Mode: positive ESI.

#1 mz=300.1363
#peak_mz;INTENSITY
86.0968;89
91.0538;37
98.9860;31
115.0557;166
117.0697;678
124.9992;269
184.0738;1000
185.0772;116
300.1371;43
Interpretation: Fragments with one fitting formula: 117.0697 C9H9+, 86.0968 C5H12N+. Retention 178 s.

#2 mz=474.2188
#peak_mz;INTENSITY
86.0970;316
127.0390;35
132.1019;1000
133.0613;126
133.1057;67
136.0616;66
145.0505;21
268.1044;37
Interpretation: Ion C19H32N5O9+, likely [M+H]+ of C19H31N5O9; structure open. This scan alone may not settle the call. (p = 0.73). Retention 24 s.
Peak assignments: 86.0970: C5H12N+; 132.1019: C6H14NO2+; 133.0613: C4H9N2O3+
Possible structures for C19H31N5O9 [M+H]+ (probability): CC(C)C(N)C(=O)NC(CC(=O)O)C(=O)NCC(=O)N1CCCC1C(=O)NC(CO)C(=O)O (in silico): 0.13; not listed: 0.87

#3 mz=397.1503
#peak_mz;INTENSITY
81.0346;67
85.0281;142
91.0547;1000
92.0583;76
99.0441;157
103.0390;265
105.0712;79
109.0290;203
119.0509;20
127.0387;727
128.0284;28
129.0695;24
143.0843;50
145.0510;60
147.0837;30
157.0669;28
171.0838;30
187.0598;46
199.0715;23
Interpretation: Ion formula C19H25O9+; adduct and structure open. (p = 0.99). Retention 231 s.
Peak assignments: 81.0346: C5H5O+; 85.0281: C4H5O2+; 91.0547: C7H7+; 99.0441: C5H7O2+; 103.0390: C4H7O3+; 109.0290: C6H5O2+; 127.0387: C6H7O3+; 187.0598: C8H11O5+
Possible structures (probability): CC(O)(CC(=O)O)CC(=O)OCC1OC(OCc2ccccc2)C(O)C(O)C1O as [M+H-H2O]+: 0.30; CC(=O)OCC1OC(OCc2ccccc2)C(O)C(OC(C)=O)C1OC(C)=O as [M+H]+: 0.12; not listed: 0.58

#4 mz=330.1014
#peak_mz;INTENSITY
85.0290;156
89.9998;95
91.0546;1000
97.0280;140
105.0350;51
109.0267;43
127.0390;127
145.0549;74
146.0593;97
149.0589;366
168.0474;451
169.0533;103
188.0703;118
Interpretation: Tentatively Desulfobenzylglucosinolate, OCC1OC(SC(Cc2ccccc2)=NO)C(O)C(O)C1O or a related isomer (C14H19NO6S, [M+H]+). Likely class: Organooxygen compounds. (p = 0.50). Retention 166 s.
Peak assignments: 85.0290: C4H5O2+; 91.0546: C7H7+; 97.0280: C5H5O2+; 127.0390: C6H7O3+; 146.0593: C9H8NO+; 149.0589: C9H9O2+; 168.0474: C8H10NOS+; 188.0703: C11H10NO2+
Possible structures for C14H19NO6S [M+H]+ (probability): Desulfobenzylglucosinolate, OCC1OC(SC(Cc2ccccc2)=NO)C(O)C(O)C1O: 0.31; not listed: 0.69

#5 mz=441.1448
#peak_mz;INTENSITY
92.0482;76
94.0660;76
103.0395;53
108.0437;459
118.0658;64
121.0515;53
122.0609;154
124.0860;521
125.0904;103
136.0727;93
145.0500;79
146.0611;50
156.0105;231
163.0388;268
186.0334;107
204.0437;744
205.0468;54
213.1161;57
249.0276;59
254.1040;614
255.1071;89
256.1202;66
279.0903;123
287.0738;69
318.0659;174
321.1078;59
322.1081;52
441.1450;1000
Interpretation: Likely Cc1cc(C)nc(NS(=O)(=O)c2ccc(NC3OC(CO)C(O)C(O)C3O)cc2)n1 (C18H24N4O7S, [M+H]+). Likely class: Benzene and substituted derivatives. (p = 0.74). Retention 65 s.
Peak assignments: 94.0660: C6H8N+; 103.0395: C4H7O3+; 108.0437: C6H6NO+; 118.0658: C8H8N+; 121.0515: C5H5N4+; 122.0609: C7H8NO+; 136.0727: C3H10N3O3+; 145.0500: C6H9O4+; 146.0611: C9H8NO+; 156.0105: C4H4N4OS+•; 163.0388: C9H7O3+; 287.0738: C16H15O3S+; 318.0659: C12H16NO7S+; 321.1078: C15H17N2O6+; 322.1081: C11H20N3O6S+; 441.1450: C18H25N4O7S+ (precursor)
Possible structures for C18H24N4O7S [M+H]+ (probability): Cc1cc(C)nc(NS(=O)(=O)c2ccc(NC3OC(CO)C(O)C(O)C3O)cc2)n1: 0.74; not listed: 0.26

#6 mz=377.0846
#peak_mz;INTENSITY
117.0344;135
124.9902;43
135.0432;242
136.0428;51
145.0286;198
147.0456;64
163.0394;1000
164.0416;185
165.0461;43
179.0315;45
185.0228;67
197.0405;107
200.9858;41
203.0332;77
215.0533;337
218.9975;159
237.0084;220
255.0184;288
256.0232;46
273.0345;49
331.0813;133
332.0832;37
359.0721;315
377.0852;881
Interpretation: [M+Na]+ of C16H18O9; probably Chlorogenic Acid, O=C(C=Cc1ccc(O)c(O)c1)OC1CC(O)(C(=O)O)CC(O)C1O or a near isomer. This scan alone may not settle the call. (p = 0.87). Retention 184 s.
Peak assignments: 117.0344: C8H5O+; 145.0286: C9H5O2+; 163.0394: C9H7O3+; 179.0315: C7H8NaO4+; 203.0332: C11H7O4+; 215.0533: C7H12NaO6+; 377.0852: C16H18NaO9+ (precursor)
Possible structures for C16H18O9 [M+Na]+ (probability): Chlorogenic Acid, O=C(C=Cc1ccc(O)c(O)c1)OC1CC(O)(C(=O)O)CC(O)C1O: 0.37; Cryptochlorogenic acid, O=C(C=Cc1ccc(O)c(O)c1)OC1C(O)CC(O)(C(=O)O)CC1O: 0.13; 1-Caffeoylquinic acid, O=C(C=Cc1ccc(O)c(O)c1)OC1(C(=O)O)CC(O)C(O)C(O)C1: 0.08; O=COC1(O)CC(O)C(OC(=O)C=Cc2ccc(O)c(O)c2)C(O)C1: 0.04; O=C(C=Cc1ccc(O)c(O)c1)OC1CC(O)C(O)CC1(O)C(=O)O: 0.03; not listed: 0.35

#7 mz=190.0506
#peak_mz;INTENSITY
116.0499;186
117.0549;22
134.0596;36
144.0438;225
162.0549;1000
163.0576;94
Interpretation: Likely Kynurenic acid, O=C(O)c1cc(=O)c2ccccc2[nH]1 (C10H7NO3, [M+H]+). Likely class: Quinolines and derivatives. (p = 0.80). Retention 78 s.
Peak assignments: 116.0499: C8H6N+; 144.0438: C9H6NO+; 162.0549: C9H8NO2+
Possible structures for C10H7NO3 [M+H]+ (probability): Kynurenic acid, O=C(O)c1cc(=O)c2ccccc2[nH]1: 0.80; 8-hydroxy-2-quinolinecarboxylic acid, O=C(O)c1ccc2cccc(O)c2n1: 0.05; not listed: 0.15

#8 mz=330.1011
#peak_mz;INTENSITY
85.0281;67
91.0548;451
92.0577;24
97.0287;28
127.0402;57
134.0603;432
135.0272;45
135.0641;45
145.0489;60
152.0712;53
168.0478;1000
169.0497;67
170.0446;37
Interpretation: Tentatively Desulfobenzylglucosinolate, OCC1OC(SC(Cc2ccccc2)=NO)C(O)C(O)C1O or a related isomer (C14H19NO6S, [M+H]+). Likely class: Organooxygen compounds. (p = 0.51). Retention 45 s.
Peak assignments: 85.0281: C4H5O2+; 91.0548: C7H7+; 134.0603: C8H8NO+; 135.0272: C8H7S+; 145.0489: C6H9O4+; 152.0712: C8H10NO2+; 168.0478: C8H10NOS+
Possible structures for C14H19NO6S [M+H]+ (probability): Desulfobenzylglucosinolate, OCC1OC(SC(Cc2ccccc2)=NO)C(O)C(O)C1O: 0.33; not listed: 0.67

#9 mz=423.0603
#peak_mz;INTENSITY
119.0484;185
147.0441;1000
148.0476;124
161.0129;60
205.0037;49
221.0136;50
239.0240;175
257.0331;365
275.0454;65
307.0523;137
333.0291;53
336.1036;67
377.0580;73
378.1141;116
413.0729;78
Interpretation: Formula candidates: C16H15N4O8S+, score 0.12. Retention 94 s.

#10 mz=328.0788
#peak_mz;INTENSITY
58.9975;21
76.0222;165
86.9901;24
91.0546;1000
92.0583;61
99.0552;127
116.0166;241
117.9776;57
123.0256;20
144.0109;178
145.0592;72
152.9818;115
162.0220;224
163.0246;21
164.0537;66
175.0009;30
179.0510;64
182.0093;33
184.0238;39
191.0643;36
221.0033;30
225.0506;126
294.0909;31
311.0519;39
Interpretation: [M+H]+ of C13H17N3O3S2; probably NC(CSC(=S)NCc1ccccc1)C(=O)NCC(=O)O or a near isomer. Likely class: Carboxylic acids and derivatives. (p = 0.77). Retention 219 s.
Peak assignments: 76.0222: C2H6NS+; 91.0546: C7H7+; 99.0552: C4H7N2O+; 116.0166: C4H6NOS+; 117.9776: C3H4NS2+; 144.0109: C5H6NO2S+; 162.0220: C5H8NO3S+; 164.0537: C9H10NS+
Possible structures for C13H17N3O3S2 [M+H]+ (probability): NC(CSC(=S)NCc1ccccc1)C(=O)NCC(=O)O: 0.77; not listed: 0.23

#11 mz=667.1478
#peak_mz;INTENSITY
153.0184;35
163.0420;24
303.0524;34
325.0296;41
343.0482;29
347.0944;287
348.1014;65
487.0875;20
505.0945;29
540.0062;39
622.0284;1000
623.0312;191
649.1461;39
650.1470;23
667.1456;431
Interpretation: Best ion formula, uncertain: C27H32NaO18+. Some main peaks are unassigned, so the spectrum may be mixed. Retention 122 s.

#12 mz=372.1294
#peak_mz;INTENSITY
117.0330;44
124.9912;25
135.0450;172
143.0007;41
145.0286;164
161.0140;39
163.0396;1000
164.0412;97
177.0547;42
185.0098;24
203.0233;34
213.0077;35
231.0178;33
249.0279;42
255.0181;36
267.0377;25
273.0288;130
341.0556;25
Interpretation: [M+NH4]+ of C16H18O9; best candidate, uncertain: Chlorogenic Acid, O=C(C=Cc1ccc(O)c(O)c1)OC1CC(O)(C(=O)O)CC(O)C1O. Likely class: Organooxygen compounds. Another ion of the same compound would help confirm this. (p = 0.65). Retention 136 s.
Peak assignments: 117.0330: C8H5O+; 135.0450: C8H7O2+; 145.0286: C9H5O2+; 163.0396: C9H7O3+; 177.0547: C10H9O3+

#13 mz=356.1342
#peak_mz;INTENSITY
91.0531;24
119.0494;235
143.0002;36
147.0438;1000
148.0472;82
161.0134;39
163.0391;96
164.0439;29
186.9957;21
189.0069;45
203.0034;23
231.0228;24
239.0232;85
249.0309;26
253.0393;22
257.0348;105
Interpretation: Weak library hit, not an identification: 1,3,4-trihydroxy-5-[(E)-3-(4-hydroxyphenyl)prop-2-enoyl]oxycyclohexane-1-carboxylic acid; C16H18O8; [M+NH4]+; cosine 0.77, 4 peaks. Retention 94 s.

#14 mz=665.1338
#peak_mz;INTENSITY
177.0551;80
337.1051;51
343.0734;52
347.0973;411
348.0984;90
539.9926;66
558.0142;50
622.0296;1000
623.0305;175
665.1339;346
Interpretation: Best ion formula, uncertain: C27H30NaO18+. This scan alone may not settle the call. Some main peaks are unassigned, so the spectrum may be mixed. Retention 204 s.

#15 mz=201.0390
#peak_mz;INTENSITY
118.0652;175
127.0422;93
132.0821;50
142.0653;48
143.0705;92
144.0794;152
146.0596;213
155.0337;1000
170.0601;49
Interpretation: Ion C8H9O6+, likely [M+H]+ of C8H8O6; structure open. (p = 0.82). Retention 64 s.
Peak assignments: 155.0337: C7H7O4+

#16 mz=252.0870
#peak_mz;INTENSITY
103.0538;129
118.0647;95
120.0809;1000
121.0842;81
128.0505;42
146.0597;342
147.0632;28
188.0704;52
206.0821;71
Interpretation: [M+H]+ of C12H13NO5; best candidate, uncertain: n-carboxyacetyl-d-phenylalanine, O=C(O)CC(=O)NC(Cc1ccccc1)C(=O)O. (p = 0.52). Retention 197 s.
Peak assignments: 103.0538: C8H7+; 118.0647: C8H8N+; 120.0809: C8H10N+; 128.0505: C9H6N+; 146.0597: C9H8NO+; 188.0704: C11H10NO2+; 206.0821: C11H12NO3+
Possible structures for C12H13NO5 [M+H]+ (probability): n-carboxyacetyl-d-phenylalanine, O=C(O)CC(=O)NC(Cc1ccccc1)C(=O)O: 0.52; not listed: 0.48

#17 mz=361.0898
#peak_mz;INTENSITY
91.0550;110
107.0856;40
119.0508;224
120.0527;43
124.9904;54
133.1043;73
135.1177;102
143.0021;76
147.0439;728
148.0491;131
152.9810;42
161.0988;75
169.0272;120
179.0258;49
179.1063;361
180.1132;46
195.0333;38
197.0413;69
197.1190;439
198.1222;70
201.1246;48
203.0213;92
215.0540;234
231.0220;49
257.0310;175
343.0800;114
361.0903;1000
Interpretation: [M+Na]+ of C16H18O8; best candidate, uncertain: O=C(C=Cc1ccc(O)cc1)OC1CC(O)(C(=O)O)CC(O)C1O. This scan alone may not settle the call. (p = 0.68). Retention 191 s.
Peak assignments: 91.0550: C7H7+; 107.0856: C8H11+; 135.1177: C10H15+; 147.0439: C9H7O2+; 169.0272: C9H6NaO2+; 179.1063: C11H15O2+; 343.0800: C16H16NaO7+; 361.0903: C16H18NaO8+ (precursor)
Possible structures for C16H18O8 [M+Na]+ (probability): O=C(C=Cc1ccc(O)cc1)OC1CC(O)(C(=O)O)CC(O)C1O: 0.68; 4-P-Coumaroylquinic acid, O=C(C=Cc1ccc(O)cc1)OC1C(O)CC(O)(C(=O)O)CC1O: 0.04; not listed: 0.28

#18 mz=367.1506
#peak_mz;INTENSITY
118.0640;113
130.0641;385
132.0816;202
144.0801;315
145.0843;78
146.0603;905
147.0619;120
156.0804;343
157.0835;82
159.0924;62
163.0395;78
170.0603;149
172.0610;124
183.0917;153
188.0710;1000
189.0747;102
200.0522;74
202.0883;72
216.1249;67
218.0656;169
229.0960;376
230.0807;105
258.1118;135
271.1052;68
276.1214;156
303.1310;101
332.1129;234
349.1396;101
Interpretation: Likely 1-beta-D-Glucopyranosyl-L-tryptophan, NC(Cc1cn(C2OC(CO)C(O)C(O)C2O)c2ccccc12)C(=O)O (C17H22N2O7, [M+H]+). Likely class: Nucleoside and nucleotide analogues. (p = 0.71). Retention 52 s.
Peak assignments: 132.0816: C9H10N+; 144.0801: C10H10N+; 146.0603: C9H8NO+; 156.0804: C11H10N+; 159.0924: C10H11N2+ tryptophan immonium; 163.0395: C9H7O3+; 170.0603: C11H8NO+; 172.0610: C7H10NO4+; 183.0917: C12H11N2+; 188.0710: C11H10NO2+; 218.0656: C8H12NO6+; 230.0807: C13H12NO3+; 258.1118: C15H16NO3+; 303.1310: C13H21NO7+•; 332.1129: C17H18NO6+; 349.1396: C17H21N2O6+
Possible structures for C17H22N2O7 [M+H]+ (probability): 1-beta-D-Glucopyranosyl-L-tryptophan, NC(Cc1cn(C2OC(CO)C(O)C(O)C2O)c2ccccc12)C(=O)O: 0.71; Tryptophan 2-C-mannoside, NC(Cc1c(C2OC(CO)C(O)C(O)C2O)[nH]c2ccccc12)C(=O)O: 0.09; not listed: 0.20

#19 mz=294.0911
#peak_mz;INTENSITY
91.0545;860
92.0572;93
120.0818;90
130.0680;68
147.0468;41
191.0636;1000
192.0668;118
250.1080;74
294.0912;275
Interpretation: Ion C13H16N3O3S+, likely [M+H]+ of C13H15N3O3S; structure open. Likely class: Carboxylic acids and derivatives. (p = 0.79). Retention 101 s.
Peak assignments: 91.0545: C7H7+; 120.0818: C8H10N+; 130.0680: C6H12NS+; 147.0468: C6H11O2S+; 191.0636: C10H11N2S+; 294.0912: C13H16N3O3S+ (precursor)

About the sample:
Source given for the study: food metagenome
MS platform: maXis
Preparation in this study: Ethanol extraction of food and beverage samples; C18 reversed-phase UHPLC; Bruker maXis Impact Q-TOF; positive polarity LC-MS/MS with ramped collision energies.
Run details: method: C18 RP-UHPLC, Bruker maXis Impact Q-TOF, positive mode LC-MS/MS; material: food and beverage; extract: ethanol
Dataset: Global Foodomics dataset 3500
MassIVE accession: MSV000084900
